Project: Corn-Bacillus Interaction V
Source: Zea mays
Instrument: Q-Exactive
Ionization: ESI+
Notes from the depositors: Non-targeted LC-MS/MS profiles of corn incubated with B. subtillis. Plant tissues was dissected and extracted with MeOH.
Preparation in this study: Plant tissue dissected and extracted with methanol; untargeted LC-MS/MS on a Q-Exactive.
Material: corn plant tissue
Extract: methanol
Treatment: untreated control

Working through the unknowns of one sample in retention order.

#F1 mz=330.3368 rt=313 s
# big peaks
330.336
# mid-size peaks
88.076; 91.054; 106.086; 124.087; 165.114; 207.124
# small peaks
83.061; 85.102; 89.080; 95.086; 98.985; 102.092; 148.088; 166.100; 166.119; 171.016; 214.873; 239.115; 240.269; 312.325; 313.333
Composition C20H44NO2+; not identified further. This scan alone may not settle the call.

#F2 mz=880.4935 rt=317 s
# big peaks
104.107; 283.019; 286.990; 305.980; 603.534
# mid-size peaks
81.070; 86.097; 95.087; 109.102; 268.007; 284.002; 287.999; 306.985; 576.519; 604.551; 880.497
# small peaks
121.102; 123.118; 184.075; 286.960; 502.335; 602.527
By mass alone: 109.102 C8H13+, 104.107 C5H14NO+, 95.087 C7H11+, 86.097 C5H12N+, 81.070 C6H9+.

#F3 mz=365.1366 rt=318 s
# big peaks
365.136 [C20H22NaO5+ (precursor)]
# mid-size peaks
89.061
# small peaks
85.102 [C6H13+]; 116.042; 120.991; 144.903; 149.025; 163.000 [C6H4NaO4+]; 289.737
Tentatively Di(propylene glycol) dibenzoate, CC(COCC(C)OC(=O)c1ccccc1)OC(=O)c1ccccc1 or a related isomer (C20H22O5, [M+Na]+). This ion alone may not settle the call. (p = 0.65)

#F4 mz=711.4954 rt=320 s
# big peaks
81.070 [C6H9+]; 95.086 [C7H11+]; 109.101 [C8H13+]; 599.503 [C39H67O4+]; 600.507
# mid-size peaks
79.054 [C6H7+]; 83.086 [C6H11+]; 91.054 [C7H7+]; 93.070 [C7H9+]; 107.086 [C8H11+]; 113.000 [CH6O4P+]; 119.085 [C9H11+]; 121.101 [C9H13+]; 123.117 [C9H15+]; 133.101 [C10H13+]; 134.982; 135.117 [C10H15+]; 169.026 [C4H10O5P+]; 263.237 [C18H31O+]; 337.273 [C21H37O3+]; 598.490; 601.515
Tentatively CCCCCC=CCC=CCCCCCCCC(=O)OCC(COP(=O)(O)OC)OC(=O)CCCCCCCC=CCC=CCCCCC or a related isomer (C40H71O8P, [M+H]+). Likely class: Glycerophospholipids. (p = 0.56).
Chance of each structure for C40H71O8P [M+H]+: CCCCCC=CCC=CCCCCCCCC(=O)OCC(COP(=O)(O)OC)OC(=O)CCCCCCCC=CCC=CCCCCC, p=0.56; not listed, p=0.44

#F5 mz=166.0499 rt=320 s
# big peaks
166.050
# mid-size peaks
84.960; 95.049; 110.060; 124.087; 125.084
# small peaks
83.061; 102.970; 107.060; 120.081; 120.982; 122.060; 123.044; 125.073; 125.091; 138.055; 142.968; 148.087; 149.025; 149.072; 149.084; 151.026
C8H8NO3+; most likely C8H7NO3 as [M+H]+. No structure assigned.

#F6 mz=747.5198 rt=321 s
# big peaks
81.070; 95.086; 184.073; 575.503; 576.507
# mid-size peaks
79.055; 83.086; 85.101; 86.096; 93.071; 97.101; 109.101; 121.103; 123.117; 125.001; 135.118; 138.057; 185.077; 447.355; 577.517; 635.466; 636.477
By mass alone: 123.117 C9H15+, 109.101 C8H13+, 97.101 C7H13+, 95.086 C7H11+, 93.071 C7H9+, 86.096 C5H12N+, 85.101 C6H13+, 83.086 C6H11+, 81.070 C6H9+, 79.055 C6H7+.

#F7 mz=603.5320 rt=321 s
# big peaks
81.070 [C6H9+]; 83.086 [C6H11+]; 93.070 [C7H9+]; 95.086 [C7H11+]; 97.101 [C7H13+]; 109.101 [C8H13+]; 603.533 [C39H71O4+ (precursor)]
# mid-size peaks
79.055 [C6H7+]; 82.074; 85.102 [C6H13+]; 96.090; 105.071 [C8H9+]; 107.087 [C8H11+]; 108.090; 111.118; 119.087; 121.103; 123.118; 133.102; 135.118; 137.134; 447.355
C39H71O4+; most likely C39H72O5 as [M+H-H2O]+. No structure assigned. Likely class: Glycerolipids. (p = 0.85)

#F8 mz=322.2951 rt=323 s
# big peaks
89.060; 151.097 [C6H15O4+]
# mid-size peaks
85.102 [C6H13+]; 90.064; 107.072; 133.086; 152.102; 305.273
# small peaks
109.102; 283.226
Tentatively 2-[2-(2-undecoxyethoxy)ethoxy]ethanol, CCCCCCCCCCCOCCOCCOCCO or a related isomer (C17H36O4, [M+NH4]+). Likely class: Organooxygen compounds. (p = 0.69).
Chance of each structure for C17H36O4 [M+NH4]+: 2-[2-(2-undecoxyethoxy)ethoxy]ethanol, CCCCCCCCCCCOCCOCCOCCO, p=0.69; 2-[2-[2-(9-methyldecoxy)ethoxy]ethoxy]ethanol, CC(C)CCCCCCCCOCCOCCOCCO, p=0.07; not listed, p=0.24

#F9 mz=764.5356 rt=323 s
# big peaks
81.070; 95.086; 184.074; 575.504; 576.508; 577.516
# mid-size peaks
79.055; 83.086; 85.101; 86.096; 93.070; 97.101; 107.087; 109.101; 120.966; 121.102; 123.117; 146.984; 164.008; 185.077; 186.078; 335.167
By mass alone: 123.117 C9H15+, 109.101 C8H13+, 97.101 C7H13+, 95.086 C7H11+, 93.070 C7H9+, 86.096 C5H12N+, 85.101 C6H13+, 83.086 C6H11+, 81.070 C6H9+, 79.055 C6H7+.

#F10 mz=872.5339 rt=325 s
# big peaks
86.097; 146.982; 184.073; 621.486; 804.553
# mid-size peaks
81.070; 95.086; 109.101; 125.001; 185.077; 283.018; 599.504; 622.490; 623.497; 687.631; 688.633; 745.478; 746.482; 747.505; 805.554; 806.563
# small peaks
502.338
By mass alone: 109.101 C8H13+, 95.086 C7H11+, 86.097 C5H12N+, 81.070 C6H9+.

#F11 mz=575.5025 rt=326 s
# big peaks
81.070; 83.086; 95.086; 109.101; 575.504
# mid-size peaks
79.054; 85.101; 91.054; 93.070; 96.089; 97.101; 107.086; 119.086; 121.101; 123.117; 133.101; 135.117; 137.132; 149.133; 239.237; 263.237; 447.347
Candidate ion formulas, none certain: C37H67O4+, score 0.78. Assuming C37H67O4+: main product ions: 447.347 C28H47O4+, 263.237 C18H31O+, 239.237 C16H31O+, 149.133 C11H17+, 137.132 C10H17+, 135.117 C10H15+, 133.101 C10H13+, 123.117 C9H15+, 121.101 C9H13+, 119.086 C9H11+, 109.101 C8H13+, 107.086 C8H11+, 97.101 C7H13+, 95.086 C7H11+, 93.070 C7H9+, 91.054 C7H7+, 85.101 C6H13+, 83.086 C6H11+, 81.070 C6H9+, 79.054 C6H7+.

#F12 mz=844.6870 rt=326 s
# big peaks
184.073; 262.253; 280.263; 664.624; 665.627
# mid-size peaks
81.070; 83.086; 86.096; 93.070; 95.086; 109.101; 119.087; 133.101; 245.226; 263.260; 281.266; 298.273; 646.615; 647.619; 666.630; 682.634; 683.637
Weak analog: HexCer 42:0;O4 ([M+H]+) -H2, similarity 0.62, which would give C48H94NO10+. Mass differences fit C6H10O5 to 682.634, C6H12O6 to 664.624. By mass alone: 133.101 C10H13+, 109.101 C8H13+, 95.086 C7H11+, 93.070 C7H9+, 86.096 C5H12N+, 83.086 C6H11+, 81.070 C6H9+.

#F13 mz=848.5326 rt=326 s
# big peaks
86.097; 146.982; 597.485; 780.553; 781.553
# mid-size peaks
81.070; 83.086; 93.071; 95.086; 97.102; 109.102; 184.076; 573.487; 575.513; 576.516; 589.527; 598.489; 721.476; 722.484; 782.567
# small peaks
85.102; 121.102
By mass alone: 97.102 C7H13+, 95.086 C7H11+, 93.071 C7H9+, 86.097 C5H12N+, 83.086 C6H11+, 81.070 C6H9+.

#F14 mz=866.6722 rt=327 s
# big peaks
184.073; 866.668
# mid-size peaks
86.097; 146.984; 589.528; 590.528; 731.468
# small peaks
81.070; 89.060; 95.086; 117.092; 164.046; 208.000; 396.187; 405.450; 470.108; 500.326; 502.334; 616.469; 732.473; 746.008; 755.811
By mass alone: 117.092 C6H13O2+, 95.086 C7H11+, 89.060 C4H9O2+, 86.097 C5H12N+, 81.070 C6H9+.

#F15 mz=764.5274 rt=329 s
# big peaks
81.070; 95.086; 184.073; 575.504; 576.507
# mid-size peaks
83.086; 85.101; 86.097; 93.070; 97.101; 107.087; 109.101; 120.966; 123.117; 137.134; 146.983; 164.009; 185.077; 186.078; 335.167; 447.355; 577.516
By mass alone: 123.117 C9H15+, 109.101 C8H13+, 97.101 C7H13+, 95.086 C7H11+, 93.070 C7H9+, 86.097 C5H12N+, 85.101 C6H13+, 83.086 C6H11+, 81.070 C6H9+.

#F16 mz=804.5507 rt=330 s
# big peaks
86.097 [C5H12N+]; 146.982 [C2H5NaO4P+]; 621.485
# mid-size peaks
81.070 [C6H9+]; 95.086 [C7H11+]; 599.504; 622.489; 623.498; 745.478 [C41H71NaO8P+ (C3H9N lost)]; 746.481; 747.490 [C41H73NaO8P+ (C3H7N lost)]; 804.550 [C44H80NNaO8P+ (precursor)]
# small peaks
93.070; 109.101 [C8H13+]; 465.237; 600.507
A weak lead: PC 36:4, C44H80NO8P, [M+Na]+. (p = 0.60)

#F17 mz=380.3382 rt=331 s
# big peaks
89.060; 133.086; 195.123 [C8H19O5+]; 363.311 [C20H43O5+ (NH3 lost)]
# mid-size peaks
85.101 [C6H13+]; 107.071 [C4H11O3+]; 177.114; 364.320
# small peaks
90.064; 145.044; 151.098
[M+NH4]+ of C20H42O5; probably 3,6,9,12-Tetraoxatetracosan-1-ol, CCCCCCCCCCCCOCCOCCOCCOCCO or a near isomer. Likely class: Organooxygen compounds. (p = 0.81).
Chance of each structure for C20H42O5 [M+NH4]+: 3,6,9,12-Tetraoxatetracosan-1-ol, CCCCCCCCCCCCOCCOCCOCCOCCO, p=0.81; 2-[2-[2-[2-(3-methylundecoxy)ethoxy]ethoxy]ethoxy]ethanol, CCCCCCCCC(C)CCOCCOCCOCCOCCO, p=0.06; not listed, p=0.13

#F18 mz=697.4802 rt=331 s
# big peaks
81.070 [C6H9+]; 95.086 [C7H11+]; 109.101 [C8H13+]; 599.503 [C39H67O4+ (H3PO4 lost)]; 600.507
# mid-size peaks
80.055; 89.060; 93.070 [C7H9+]; 102.067; 107.086 [C8H11+]; 117.092; 119.086 [C9H11+]; 121.101 [C9H13+]; 123.117 [C9H15+]; 124.081; 133.103; 155.011 [C3H8O5P+]; 168.107; 263.236 [C18H31O+]; 337.274 [C21H37O3+]; 447.346 [C28H47O4+]; 601.516 [C39H69O4+ (HO4P lost)]
A weak lead: PA 36:4, C39H69O8P, [M+H]+. (p = 0.56)

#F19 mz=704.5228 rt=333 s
# big peaks
81.070 [C6H9+]; 95.086 [C7H11+]; 575.503 [C37H67O4+]; 576.507
# mid-size peaks
79.054 [C6H7+]; 83.086 [C6H11+]; 85.101 [C6H13+]; 93.070 [C7H9+]; 97.101 [C7H13+]; 109.101 [C8H13+]; 121.101 [C9H13+]; 123.117 [C9H15+]; 169.026 [C4H10O5P+]; 447.347; 577.515
# small peaks
107.086 [C8H11+]; 113.000 [CH6O4P+]; 133.101 [C10H13+]; 135.117; 137.132 [C10H17+]; 239.237 [C16H31O+]; 263.236 [C18H31O+]
Tentatively CCCCCC=CCC=CCCCCCCCC(=O)OC(COC(=O)CCCCCCCCCCCCCCC)COP(=O)(O)OC or a related isomer (C38H71O8P, [M+NH4]+). Likely class: Glycerophospholipids. (p = 0.54).
Chance of each structure for C38H71O8P [M+NH4]+: CCCCCC=CCC=CCCCCCCCC(=O)OC(COC(=O)CCCCCCCCCCCCCCC)COP(=O)(O)OC, p=0.54; CCCCCC=CCC=CCCCCCCCC(=O)OCC(COP(=O)(O)OC)OC(=O)CCCCCCCCCCCCCCC (in silico), p=0.04; CCCCCC=CCCCCCCCC(=O)OCC(COP(=O)(O)OC)OC(=O)CCCCCCCC=CCCCCCCCCC, p=0.03; not listed, p=0.39

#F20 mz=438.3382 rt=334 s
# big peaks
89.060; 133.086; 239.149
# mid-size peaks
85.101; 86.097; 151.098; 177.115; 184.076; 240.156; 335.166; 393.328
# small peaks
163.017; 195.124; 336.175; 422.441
By mass alone: 89.060 C4H9O2+, 86.097 C5H12N+, 85.101 C6H13+.

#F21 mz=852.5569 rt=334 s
# big peaks
81.070 [C6H9+]; 95.086 [C7H11+]; 184.074 [C5H15NO4P+]; 575.504 [C37H67O4+]; 576.507
# mid-size peaks
79.055 [C6H7+]; 83.086 [C6H11+]; 85.101 [C6H13+]; 86.097; 97.101 [C7H13+]; 109.101 [C8H13+]; 123.117 [C9H15+]; 577.514
# small peaks
93.071 [C7H9+]; 107.086 [C8H11+]; 121.101 [C9H13+]; 133.103; 135.118; 137.133 [C10H17+]; 239.237 [C16H31O+]; 447.349 [C28H47O4+]; 575.420
Best ion formula, uncertain: C43H83NO13P+. This scan alone may not settle the call. (p = 0.80)

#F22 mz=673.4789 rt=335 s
# big peaks
81.070 [C6H9+]; 89.060; 95.086 [C7H11+]; 109.101 [C8H13+]; 133.086; 575.503 [C37H67O4+ (H3PO4 lost)]; 576.508
# mid-size peaks
83.086 [C6H11+]; 85.101 [C6H13+]; 87.045 [C4H7O2+]; 97.102 [C7H13+]; 102.068; 117.091 [C6H13O2+]; 121.103; 124.082; 146.096; 155.013; 263.240; 313.278; 447.354; 561.498; 577.523
A weak lead: PA 34:2, C37H69O8P, [M+H]+. (p = 0.70)
